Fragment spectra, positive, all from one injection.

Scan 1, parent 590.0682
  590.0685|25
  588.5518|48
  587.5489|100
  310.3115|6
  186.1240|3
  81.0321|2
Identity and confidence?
Likely inorganic or metal-containing ion. Eluted at 545 s.

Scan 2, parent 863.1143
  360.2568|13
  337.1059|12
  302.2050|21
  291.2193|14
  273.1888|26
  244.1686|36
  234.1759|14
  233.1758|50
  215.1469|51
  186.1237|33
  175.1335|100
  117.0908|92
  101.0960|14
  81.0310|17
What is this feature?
Unknown. Eluted at 546 s.

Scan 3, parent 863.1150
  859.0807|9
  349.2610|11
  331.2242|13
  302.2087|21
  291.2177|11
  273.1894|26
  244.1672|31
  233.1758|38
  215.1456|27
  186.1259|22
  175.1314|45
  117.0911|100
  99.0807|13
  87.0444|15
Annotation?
Fragments with one fitting formula: 117.0911 C6H13O2+, 99.0807 C6H11O+, 87.0444 C4H7O2+. Eluted at 546 s.

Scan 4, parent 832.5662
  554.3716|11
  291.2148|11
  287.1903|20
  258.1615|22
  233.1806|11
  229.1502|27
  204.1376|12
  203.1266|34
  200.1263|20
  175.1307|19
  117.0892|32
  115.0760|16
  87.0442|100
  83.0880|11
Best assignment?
Fragments with one fitting formula: 115.0760 C6H11O2+, 87.0442 C4H7O2+. Eluted at 549 s.

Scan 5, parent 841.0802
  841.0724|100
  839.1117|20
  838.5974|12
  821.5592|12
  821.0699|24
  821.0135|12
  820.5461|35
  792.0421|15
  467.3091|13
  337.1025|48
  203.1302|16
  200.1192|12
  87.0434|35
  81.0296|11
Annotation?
Mass differences fit HF to 821.0699. Fragments with one fitting formula: 87.0434 C4H7O2+. Eluted at 550 s.

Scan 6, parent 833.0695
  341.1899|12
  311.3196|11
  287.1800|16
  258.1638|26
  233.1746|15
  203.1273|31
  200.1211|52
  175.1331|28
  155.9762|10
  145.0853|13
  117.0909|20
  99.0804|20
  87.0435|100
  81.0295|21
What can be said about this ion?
Fragments with one fitting formula: 117.0909 C6H13O2+, 99.0804 C6H11O+, 87.0435 C4H7O2+. Eluted at 551 s.

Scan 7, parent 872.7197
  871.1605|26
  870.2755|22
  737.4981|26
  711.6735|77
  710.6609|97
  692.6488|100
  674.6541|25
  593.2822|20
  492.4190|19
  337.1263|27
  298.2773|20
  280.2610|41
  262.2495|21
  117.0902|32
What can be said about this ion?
Probably HexCer 44:1;O4, C50H97NO10, as [M+H]+. Eluted at 553 s.

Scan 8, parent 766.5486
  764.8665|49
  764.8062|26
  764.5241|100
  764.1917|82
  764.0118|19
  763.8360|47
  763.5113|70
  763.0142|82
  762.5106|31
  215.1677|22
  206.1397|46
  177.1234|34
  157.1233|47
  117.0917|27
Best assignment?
Fragments with one fitting formula: 117.0917 C6H13O2+. Eluted at 554 s.

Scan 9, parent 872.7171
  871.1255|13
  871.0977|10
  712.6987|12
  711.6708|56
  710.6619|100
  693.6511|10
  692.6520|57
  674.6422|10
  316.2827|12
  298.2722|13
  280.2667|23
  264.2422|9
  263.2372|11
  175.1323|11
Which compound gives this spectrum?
Ion C50H98NO10+, likely [M+H]+ of C50H97NO10; structure open. Class: Sphingolipids. Eluted at 554 s.
Peak formulas, by exact mass: 175.1323: C9H19O3+; 263.2372: C18H31O+; 298.2722: C18H36NO2+; 316.2827: C18H38NO3+; 674.6422: C44H84NO3+; 692.6520: C44H86NO4+; 693.6511: C48H85O2+; 710.6619: C44H88NO5+; 712.6987: C48H90NO2+

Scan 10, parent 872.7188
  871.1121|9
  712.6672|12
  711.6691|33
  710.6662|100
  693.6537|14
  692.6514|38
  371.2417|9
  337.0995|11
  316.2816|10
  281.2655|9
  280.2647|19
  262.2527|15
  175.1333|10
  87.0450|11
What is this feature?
Ion C50H98NO10+, likely [M+H]+ of C50H97NO10; structure open. Class: Sphingolipids. Eluted at 555 s.
Peak formulas, by exact mass: 175.1333: C9H19O3+; 262.2527: C18H32N+; 280.2647: C18H34NO+; 371.2417: C20H35O6+; 692.6514: C44H86NO4+; 710.6662: C44H88NO5+

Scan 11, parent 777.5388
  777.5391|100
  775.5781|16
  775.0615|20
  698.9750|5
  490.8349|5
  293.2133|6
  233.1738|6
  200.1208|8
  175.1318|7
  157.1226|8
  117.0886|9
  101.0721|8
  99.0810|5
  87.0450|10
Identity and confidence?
Fragments with one fitting formula: 157.1226 C9H17O2+, 99.0810 C6H11O+. Eluted at 555 s.

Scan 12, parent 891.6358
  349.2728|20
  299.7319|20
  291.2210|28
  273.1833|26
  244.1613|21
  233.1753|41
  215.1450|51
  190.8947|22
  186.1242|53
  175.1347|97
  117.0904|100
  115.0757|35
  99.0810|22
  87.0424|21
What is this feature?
Fragments with one fitting formula: 115.0757 C6H11O2+, 99.0810 C6H11O+. Eluted at 556 s.

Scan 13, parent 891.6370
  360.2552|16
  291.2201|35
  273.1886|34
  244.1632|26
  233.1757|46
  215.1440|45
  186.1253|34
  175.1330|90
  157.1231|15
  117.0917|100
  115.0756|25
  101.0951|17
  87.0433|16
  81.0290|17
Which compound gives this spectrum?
Fragments with one fitting formula: 117.0917 C6H13O2+, 115.0756 C6H11O2+, 87.0433 C4H7O2+. Eluted at 557 s.

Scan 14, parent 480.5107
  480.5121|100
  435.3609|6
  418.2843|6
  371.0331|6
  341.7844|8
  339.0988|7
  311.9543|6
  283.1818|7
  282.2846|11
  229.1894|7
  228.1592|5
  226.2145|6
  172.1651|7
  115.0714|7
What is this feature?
Best ion formula, uncertain: C32H66NO+. This scan alone may not settle the call. Eluted at 560 s.

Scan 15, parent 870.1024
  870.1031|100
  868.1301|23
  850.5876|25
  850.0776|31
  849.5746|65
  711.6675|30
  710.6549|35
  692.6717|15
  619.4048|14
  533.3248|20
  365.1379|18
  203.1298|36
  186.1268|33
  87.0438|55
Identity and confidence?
Fragments with one fitting formula: 87.0438 C4H7O2+. Eluted at 561 s.

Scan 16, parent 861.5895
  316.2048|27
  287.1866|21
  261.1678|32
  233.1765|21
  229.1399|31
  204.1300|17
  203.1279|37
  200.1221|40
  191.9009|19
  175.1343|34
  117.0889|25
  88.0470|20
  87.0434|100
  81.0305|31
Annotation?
Fragments with one fitting formula: 87.0434 C4H7O2+. Eluted at 561 s.

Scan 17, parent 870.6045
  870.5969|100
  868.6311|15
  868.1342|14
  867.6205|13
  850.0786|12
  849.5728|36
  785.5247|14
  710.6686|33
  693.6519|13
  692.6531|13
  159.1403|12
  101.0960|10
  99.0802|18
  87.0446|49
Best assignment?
Fragments with one fitting formula: 87.0446 C4H7O2+. Eluted at 561 s.

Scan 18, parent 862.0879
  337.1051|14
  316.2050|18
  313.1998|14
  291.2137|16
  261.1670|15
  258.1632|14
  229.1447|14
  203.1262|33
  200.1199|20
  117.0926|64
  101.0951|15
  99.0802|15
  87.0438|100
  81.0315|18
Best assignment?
Fragments with one fitting formula: 87.0438 C4H7O2+. Eluted at 562 s.

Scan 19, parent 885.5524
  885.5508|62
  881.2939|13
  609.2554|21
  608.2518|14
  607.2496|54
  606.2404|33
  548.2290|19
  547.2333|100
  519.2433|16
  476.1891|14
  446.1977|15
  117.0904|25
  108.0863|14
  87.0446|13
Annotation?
Ion C55H73N4O6+, likely [M+H]+ of C55H72N4O6; structure open. Eluted at 563 s.

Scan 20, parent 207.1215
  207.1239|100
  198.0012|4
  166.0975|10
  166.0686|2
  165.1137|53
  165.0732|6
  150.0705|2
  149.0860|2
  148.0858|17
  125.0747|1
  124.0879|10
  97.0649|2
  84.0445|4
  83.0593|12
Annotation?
Ion C10H15N4O+, likely [M+H]+ of C10H14N4O; structure open. Eluted at 564 s.
Peak formulas, by exact mass: 83.0593: C4H7N2+; 84.0445: C4H6NO+; 148.0858: C8H10N3+; 165.1137: C8H13N4+; 166.0975: C8H12N3O+; 207.1239: precursor

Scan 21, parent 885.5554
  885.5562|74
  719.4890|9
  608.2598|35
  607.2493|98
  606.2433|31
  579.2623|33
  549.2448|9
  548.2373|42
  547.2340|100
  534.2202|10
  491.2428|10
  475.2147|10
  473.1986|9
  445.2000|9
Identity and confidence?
Ion C55H73N4O6+, likely [M+H]+ of C55H72N4O6; structure open. Class: Tetrapyrroles and derivatives. This scan alone may not settle the call. Eluted at 565 s.
Peak formulas, by exact mass: 547.2340: C33H31N4O4+; 579.2623: C34H35N4O5+; 606.2433: C35H34N4O6+•; 608.2598: C35H36N4O6+•; 885.5562: precursor
Possible structures for C55H72N4O6 [M+H]+ (probability): Pheophytin-b, C=Cc1c(C)c2cc3nc(c4c5[nH]c(cc6nc(cc1[nH]2)C(C=O)=C6CC)c(C)c5C(=O)C4C(=O)OC)C(CCC(=O)OCC=C(C)CCCC(C)CCCC(C)CCCC(C)C)C3C, p=15%; C=CC1=C(C)c2cc3[nH]c(c4c5nc(cc6[nH]c(cc1n2)c(C=O)c6CC)C(C)=C5C(=O)C4C(=O)OC)C(CCC(=O)OCC=C(C)CCCC(C)CCCC(C)CCCC(C)C)C3C, p=9%; CCC1=C(C)c2cc3[nH]c(cc4nc(c5c6[nH]c(cc1n2)c(C)c6C(O)=C5C(=O)OC)C(CCC(=O)OCC=C(C)CCCC(C)CCCC(C)CCCC(C)C)=C4C)c(C)c3C(C)=O, p=3%; C=Cc1c(C=O)c2cc3nc(c4c5[nH]c(cc6nc(cc1[nH]2)C(C)=C6CC)c(C)c5C(=O)C4C(=O)OC)C(CCC(=O)OCC=C(C)CCCC(C)CCCC(C)CCCC(C)C)C3C, p=3%; not listed, p=70%

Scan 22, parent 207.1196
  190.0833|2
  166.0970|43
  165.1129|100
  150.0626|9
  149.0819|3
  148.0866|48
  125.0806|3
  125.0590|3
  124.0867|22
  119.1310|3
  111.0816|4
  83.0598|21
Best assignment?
Fragments with one fitting formula: 83.0598 C4H7N2+. Eluted at 565 s.

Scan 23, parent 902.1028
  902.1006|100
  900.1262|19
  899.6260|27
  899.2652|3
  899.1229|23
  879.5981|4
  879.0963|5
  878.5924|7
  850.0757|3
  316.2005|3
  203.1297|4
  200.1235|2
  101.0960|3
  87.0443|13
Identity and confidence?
Fragments with one fitting formula: 87.0443 C4H7O2+. Eluted at 569 s.

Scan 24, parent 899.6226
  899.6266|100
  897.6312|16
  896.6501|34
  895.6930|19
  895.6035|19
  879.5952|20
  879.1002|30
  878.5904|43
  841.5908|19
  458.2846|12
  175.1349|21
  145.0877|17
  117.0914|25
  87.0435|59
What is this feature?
Fragments with one fitting formula: 117.0914 C6H13O2+, 87.0435 C4H7O2+. Eluted at 570 s.

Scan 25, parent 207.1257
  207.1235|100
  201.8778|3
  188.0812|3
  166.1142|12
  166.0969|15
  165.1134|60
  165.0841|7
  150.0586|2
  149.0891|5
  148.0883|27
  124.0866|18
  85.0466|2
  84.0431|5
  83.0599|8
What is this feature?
Not annotated. Eluted at 571 s.

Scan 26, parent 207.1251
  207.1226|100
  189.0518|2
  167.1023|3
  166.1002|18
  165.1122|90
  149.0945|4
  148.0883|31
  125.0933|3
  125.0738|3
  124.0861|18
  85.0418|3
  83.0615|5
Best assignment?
Best ion formula, uncertain: C10H15N4O+. This scan alone may not settle the call. Eluted at 571 s.

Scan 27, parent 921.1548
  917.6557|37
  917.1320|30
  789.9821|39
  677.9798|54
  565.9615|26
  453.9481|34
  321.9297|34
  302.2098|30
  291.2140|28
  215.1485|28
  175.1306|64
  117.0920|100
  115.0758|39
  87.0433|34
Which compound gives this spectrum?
Fragments with one fitting formula: 115.0758 C6H11O2+, 87.0433 C4H7O2+. Eluted at 571 s.

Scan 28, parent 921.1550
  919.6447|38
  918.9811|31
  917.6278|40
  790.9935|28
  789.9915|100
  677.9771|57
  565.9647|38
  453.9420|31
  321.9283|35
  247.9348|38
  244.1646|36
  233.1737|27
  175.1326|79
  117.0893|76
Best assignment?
No confident match or formula. Eluted at 572 s.

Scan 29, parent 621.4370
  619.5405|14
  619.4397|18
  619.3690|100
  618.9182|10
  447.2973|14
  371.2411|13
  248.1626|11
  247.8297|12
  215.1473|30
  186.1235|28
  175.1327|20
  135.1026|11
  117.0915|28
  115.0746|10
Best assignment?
Fragments with one fitting formula: 117.0915 C6H13O2+. Eluted at 572 s.

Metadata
Organism or sample type: Homo sapiens
Mass spectrometer: maXis
Sample: material: feces
Title: Danone fermentation study
Keywords: fecal, fermentation, fermented foods
